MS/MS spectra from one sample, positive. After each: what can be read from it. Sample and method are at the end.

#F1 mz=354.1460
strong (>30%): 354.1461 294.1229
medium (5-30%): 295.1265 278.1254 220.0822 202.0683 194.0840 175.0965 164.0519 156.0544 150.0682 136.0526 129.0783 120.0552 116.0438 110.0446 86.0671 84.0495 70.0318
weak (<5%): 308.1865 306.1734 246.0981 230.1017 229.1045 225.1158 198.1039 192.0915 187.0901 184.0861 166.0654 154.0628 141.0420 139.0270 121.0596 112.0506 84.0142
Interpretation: Neutral losses: C2H4O2 to 294.1229. Small ions: 120.0552 C6H6N3+. RT 1.5 min.

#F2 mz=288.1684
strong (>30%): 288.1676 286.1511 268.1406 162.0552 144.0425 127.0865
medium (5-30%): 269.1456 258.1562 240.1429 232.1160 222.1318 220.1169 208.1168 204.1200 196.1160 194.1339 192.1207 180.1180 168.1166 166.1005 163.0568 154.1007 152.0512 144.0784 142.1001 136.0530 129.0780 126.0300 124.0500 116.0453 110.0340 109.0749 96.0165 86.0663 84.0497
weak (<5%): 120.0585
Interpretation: Neutral losses: CH2O to 258.1562. Small ions: 124.0500 C5H6N3O+. RT 1.8 min.

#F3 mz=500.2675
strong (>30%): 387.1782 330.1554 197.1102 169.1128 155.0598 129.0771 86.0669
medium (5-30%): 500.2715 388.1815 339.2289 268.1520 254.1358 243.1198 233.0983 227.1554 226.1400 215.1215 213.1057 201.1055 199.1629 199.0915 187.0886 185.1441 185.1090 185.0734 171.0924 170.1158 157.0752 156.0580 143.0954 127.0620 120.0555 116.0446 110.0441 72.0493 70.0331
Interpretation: Small ions: 157.0752 C10H9N2+, 120.0555 C6H6N3+. RT 2.4 min.

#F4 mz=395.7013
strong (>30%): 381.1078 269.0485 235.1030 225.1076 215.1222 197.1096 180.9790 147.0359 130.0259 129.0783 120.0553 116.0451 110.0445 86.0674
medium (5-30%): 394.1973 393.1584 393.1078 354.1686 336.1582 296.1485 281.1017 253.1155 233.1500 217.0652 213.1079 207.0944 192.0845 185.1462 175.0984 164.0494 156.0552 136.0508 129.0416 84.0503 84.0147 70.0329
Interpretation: Small ions: 156.0552 C9H6N3+, 120.0553 C6H6N3+. RT 2.4 min.

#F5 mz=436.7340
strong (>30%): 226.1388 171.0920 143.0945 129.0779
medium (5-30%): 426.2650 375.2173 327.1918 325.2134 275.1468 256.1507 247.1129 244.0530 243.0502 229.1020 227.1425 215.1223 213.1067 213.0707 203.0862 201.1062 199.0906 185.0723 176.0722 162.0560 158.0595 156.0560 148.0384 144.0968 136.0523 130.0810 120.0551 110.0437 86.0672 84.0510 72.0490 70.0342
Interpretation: Small ions: 171.0920 C11H11N2+, 120.0551 C6H6N3+. RT 2.4 min.

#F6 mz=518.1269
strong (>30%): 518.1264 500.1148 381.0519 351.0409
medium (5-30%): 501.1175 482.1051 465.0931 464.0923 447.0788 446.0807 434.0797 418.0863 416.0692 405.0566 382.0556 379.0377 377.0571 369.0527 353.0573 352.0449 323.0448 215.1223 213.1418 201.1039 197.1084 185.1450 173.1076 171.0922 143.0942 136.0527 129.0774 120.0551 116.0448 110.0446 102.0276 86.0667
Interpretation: Neutral losses: H2O to 500.1148, 2 H2O to 482.1051, 3 H2O to 464.0923. Small ions: 173.1076 C11H13N2+, 120.0551 C6H6N3+. RT 2.4 min.

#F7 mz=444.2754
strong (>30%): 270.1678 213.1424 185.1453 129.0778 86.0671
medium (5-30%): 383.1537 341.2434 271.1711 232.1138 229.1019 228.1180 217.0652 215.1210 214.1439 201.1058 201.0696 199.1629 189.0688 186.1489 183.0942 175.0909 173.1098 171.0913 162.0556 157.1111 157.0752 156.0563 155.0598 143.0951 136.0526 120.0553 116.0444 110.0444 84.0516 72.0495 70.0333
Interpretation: Small ions: 171.0913 C11H11N2+, 157.0752 C10H9N2+, 120.0553 C6H6N3+. RT 2.5 min.

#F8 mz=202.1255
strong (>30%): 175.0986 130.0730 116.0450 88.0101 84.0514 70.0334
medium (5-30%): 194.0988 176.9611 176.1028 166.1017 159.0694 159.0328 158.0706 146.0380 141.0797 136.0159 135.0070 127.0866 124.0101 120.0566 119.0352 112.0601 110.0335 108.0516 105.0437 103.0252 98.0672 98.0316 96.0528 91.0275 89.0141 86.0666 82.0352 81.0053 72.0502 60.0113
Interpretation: Not annotated. RT 2.5 min.

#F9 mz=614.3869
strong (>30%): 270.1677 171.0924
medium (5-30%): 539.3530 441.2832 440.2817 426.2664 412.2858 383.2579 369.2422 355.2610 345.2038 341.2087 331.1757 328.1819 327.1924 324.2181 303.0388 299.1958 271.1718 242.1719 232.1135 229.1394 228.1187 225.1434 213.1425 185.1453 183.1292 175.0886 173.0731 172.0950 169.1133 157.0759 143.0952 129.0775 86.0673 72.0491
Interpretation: Neutral losses: C2H5NO2 to 539.3530. Small ions: 157.0759 C10H9N2+. RT 2.9 min.

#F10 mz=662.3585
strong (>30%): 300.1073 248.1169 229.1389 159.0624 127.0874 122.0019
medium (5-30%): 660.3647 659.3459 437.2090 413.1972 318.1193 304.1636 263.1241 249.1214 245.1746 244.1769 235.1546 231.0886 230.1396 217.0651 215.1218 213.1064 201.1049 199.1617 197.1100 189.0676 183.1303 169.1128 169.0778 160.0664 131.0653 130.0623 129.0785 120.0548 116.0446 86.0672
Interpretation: Small ions: 127.0874 C6H11N2O+, 120.0548 C6H6N3+. RT 3.0 min.

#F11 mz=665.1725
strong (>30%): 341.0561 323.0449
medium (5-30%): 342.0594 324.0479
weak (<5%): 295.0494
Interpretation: Formula candidates: C28H34NaO17+, score 0.09. RT 3.1 min.

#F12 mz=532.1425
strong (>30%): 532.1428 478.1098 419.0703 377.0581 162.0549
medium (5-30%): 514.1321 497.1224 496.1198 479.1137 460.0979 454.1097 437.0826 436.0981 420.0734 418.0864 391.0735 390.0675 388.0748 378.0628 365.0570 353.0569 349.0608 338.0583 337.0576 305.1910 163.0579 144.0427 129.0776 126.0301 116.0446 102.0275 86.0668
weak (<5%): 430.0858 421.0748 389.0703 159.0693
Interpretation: Neutral losses: 2 H2O to 496.1198, 3 H2O to 478.1098. RT 3.1 min.

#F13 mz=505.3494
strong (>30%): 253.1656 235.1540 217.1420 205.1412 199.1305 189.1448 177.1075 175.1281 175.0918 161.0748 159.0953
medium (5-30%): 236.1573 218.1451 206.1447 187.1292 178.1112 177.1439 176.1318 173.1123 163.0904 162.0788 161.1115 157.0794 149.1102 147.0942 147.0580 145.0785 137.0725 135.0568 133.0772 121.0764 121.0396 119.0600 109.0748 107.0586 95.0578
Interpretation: Small ions: 121.0764 C7H9N2+, 119.0600 C7H7N2+. RT 3.2 min.

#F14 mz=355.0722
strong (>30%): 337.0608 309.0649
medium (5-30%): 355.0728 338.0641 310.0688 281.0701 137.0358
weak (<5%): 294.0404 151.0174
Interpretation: Neutral losses: H2O to 337.0608, CH2O2 to 309.0649. RT 3.2 min.

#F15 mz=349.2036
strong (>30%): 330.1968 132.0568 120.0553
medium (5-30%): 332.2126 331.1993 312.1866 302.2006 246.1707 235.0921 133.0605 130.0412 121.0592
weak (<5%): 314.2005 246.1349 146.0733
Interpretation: Best ion formula, uncertain: C21H25N4O+. RT 3.3 min.
Chance of each structure for C21H24N4O [M+H]+: CC(C)(C)c1ccc2c(c1)CCC2NC(=O)Nc1cccc2[nH]ncc12 14%; O=C(Cn1cnc2cccnc21)N(CC1CCCCC1)c1ccccc1 4%; CC(C)c1ccc(NC(=O)C2CCN(c3ccc(C#N)cn3)CC2)cc1 3%; other 79%
Fragment ions: 132.0568: C9H8O+•; 120.0553: C6H6N3+

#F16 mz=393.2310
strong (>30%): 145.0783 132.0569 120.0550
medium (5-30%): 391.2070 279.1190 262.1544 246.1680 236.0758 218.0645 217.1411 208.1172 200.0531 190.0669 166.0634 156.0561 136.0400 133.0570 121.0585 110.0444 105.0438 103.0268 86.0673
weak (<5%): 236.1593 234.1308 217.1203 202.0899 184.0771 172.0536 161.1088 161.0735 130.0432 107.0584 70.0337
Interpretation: Small ions: 120.0550 C6H6N3+, 105.0438 C6H5N2+. RT 3.3 min.

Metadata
Source: Cortinarius californicus
Mass spectrometer: impact HD
Study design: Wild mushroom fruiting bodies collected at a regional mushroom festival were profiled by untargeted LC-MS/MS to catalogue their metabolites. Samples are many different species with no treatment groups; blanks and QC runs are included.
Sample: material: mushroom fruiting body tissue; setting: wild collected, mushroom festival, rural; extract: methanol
Data set: Mount Pisgah Mushrooms 2019 Samples
Tags: Mushrooms, Mount Pisgah
Repository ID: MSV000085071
